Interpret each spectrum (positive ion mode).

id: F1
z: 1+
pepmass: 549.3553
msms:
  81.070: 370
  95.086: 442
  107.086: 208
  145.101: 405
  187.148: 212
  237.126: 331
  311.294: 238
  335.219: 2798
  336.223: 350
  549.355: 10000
Fragments with one fitting formula: 145.101 C11H13+, 107.086 C8H11+, 95.086 C7H11+, 81.070 C6H9+. RT 468 s.

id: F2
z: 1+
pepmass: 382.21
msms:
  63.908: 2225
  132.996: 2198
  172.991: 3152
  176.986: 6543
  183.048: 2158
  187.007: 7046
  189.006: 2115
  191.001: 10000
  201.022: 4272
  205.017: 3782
Probably not a sample metabolite as such: calcium adduct ion, CaC13H34N4O6+. Confidence 0.57. RT 468 s.

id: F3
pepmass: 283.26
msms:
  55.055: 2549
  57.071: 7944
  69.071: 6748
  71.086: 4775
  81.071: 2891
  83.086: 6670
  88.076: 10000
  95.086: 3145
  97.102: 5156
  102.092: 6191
Fragments with one fitting formula: 83.086 C6H11+, 81.071 C6H9+, 71.086 C5H11+. RT 469 s.

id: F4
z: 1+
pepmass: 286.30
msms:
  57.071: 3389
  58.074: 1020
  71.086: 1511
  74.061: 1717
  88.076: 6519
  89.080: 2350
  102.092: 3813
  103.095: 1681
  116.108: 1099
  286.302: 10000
Unassigned. RT 471 s.

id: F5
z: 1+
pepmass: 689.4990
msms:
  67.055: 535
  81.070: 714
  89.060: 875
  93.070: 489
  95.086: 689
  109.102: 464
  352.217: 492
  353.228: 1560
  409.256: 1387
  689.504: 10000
Fragments with one fitting formula: 109.102 C8H13+, 95.086 C7H11+, 93.070 C7H9+, 89.060 C4H9O2+, 81.070 C6H9+, 67.055 C5H7+. Possible markers: 89.060 (polyethylene glycol unit). RT 473 s.

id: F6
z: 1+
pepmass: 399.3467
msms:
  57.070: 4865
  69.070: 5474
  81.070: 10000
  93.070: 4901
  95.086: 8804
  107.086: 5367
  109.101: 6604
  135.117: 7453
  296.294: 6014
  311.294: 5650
Fragments with one fitting formula: 109.101 C8H13+, 107.086 C8H11+, 95.086 C7H11+, 93.070 C7H9+, 81.070 C6H9+, 69.070 C5H9+, 57.070 C4H9+. RT 474 s.

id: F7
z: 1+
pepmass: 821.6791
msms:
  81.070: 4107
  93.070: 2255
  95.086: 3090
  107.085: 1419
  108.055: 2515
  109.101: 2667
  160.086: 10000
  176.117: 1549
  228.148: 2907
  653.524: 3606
Fragments with one fitting formula: 109.101 C8H13+, 107.085 C8H11+, 95.086 C7H11+, 93.070 C7H9+, 81.070 C6H9+. RT 494 s.

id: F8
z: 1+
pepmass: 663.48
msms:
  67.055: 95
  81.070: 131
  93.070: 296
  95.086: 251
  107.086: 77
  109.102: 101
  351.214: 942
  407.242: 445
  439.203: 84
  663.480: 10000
Fragments with one fitting formula: 109.102 C8H13+, 107.086 C8H11+, 95.086 C7H11+, 93.070 C7H9+, 81.070 C6H9+, 67.055 C5H7+. RT 495 s.

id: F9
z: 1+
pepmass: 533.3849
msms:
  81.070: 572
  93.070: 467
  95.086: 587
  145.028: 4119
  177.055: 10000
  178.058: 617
Fragments with one fitting formula: 95.086 C7H11+, 81.070 C6H9+. RT 503 s.

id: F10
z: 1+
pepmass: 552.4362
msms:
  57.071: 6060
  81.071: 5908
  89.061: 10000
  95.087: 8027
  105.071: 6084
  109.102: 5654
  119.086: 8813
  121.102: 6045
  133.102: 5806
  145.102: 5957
Fragments with one fitting formula: 145.102 C11H13+, 119.086 C9H11+. RT 506 s.

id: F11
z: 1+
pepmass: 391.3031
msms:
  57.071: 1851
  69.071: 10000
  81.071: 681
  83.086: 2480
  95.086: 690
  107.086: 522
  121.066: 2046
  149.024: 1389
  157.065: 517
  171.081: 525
Fragments with one fitting formula: 121.066 C8H9O+, 107.086 C8H11+. RT 524 s.

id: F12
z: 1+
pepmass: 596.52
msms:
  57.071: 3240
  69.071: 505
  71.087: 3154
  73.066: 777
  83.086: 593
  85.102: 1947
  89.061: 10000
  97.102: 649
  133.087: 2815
Fragments with one fitting formula: 97.102 C7H13+. RT 528 s.

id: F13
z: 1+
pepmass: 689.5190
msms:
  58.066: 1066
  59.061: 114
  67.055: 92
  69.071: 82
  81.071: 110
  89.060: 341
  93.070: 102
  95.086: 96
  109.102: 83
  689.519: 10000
Fragments with one fitting formula: 95.086 C7H11+, 93.070 C7H9+, 89.060 C4H9O2+, 81.071 C6H9+, 67.055 C5H7+. Possible markers: 89.060 (polyethylene glycol unit). RT 529 s.

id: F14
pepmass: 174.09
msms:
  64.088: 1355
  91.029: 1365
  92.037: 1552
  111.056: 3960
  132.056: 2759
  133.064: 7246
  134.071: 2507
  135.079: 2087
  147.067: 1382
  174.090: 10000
Fragments with one fitting formula: 147.067 C7H7N4+, 134.071 C7H8N3+, 132.056 C7H6N3+. RT 532 s.

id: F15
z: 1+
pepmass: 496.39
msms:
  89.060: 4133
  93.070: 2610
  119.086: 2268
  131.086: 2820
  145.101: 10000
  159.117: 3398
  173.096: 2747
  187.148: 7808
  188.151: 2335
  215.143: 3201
Fragments with one fitting formula: 159.117 C12H15+, 145.101 C11H13+, 131.086 C10H11+, 119.086 C9H11+, 93.070 C7H9+, 89.060 C4H9O2+. Possible markers: 89.060 (polyethylene glycol unit). RT 535 s.

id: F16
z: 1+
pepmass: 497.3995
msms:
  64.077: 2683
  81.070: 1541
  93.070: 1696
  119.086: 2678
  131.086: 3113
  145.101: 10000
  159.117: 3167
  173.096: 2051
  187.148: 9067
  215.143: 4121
Fragments with one fitting formula: 159.117 C12H15+, 145.101 C11H13+, 131.086 C10H11+, 119.086 C9H11+, 93.070 C7H9+, 81.070 C6H9+. RT 558 s.

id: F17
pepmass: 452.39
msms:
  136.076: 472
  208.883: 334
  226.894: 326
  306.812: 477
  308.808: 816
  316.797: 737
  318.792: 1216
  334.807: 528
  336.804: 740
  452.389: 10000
Fragments with one fitting formula: 136.076 C8H10NO+. Possible markers: 136.076 (tyrosine immonium). RT 566 s.

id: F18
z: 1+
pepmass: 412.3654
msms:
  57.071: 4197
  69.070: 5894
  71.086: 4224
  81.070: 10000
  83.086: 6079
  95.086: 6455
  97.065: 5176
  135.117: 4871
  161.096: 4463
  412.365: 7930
The ion is C29H47O+. What was isolated is the M+1 isotope of that ion. Confidence 0.98. RT 581 s.

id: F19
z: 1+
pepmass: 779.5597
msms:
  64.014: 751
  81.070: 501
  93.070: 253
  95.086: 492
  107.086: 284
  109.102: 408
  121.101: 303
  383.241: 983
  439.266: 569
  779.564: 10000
Fragments with one fitting formula: 109.102 C8H13+, 107.086 C8H11+, 95.086 C7H11+, 93.070 C7H9+, 81.070 C6H9+. RT 617 s.

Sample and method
Organism or sample type: Euphorbiaceae
Mass spectrometer: Q-Exactive Plus
Preparation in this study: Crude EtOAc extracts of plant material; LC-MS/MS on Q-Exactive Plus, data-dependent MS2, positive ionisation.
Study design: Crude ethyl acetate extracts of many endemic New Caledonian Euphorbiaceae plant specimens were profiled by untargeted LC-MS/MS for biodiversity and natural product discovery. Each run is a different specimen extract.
Extract: ethyl acetate
Setting: New Caledonia
Method: Q-Exactive Plus, ddMS2, positive mode
Material: plant crude extract
Study: New Caledonian Euphorbiaceae part2
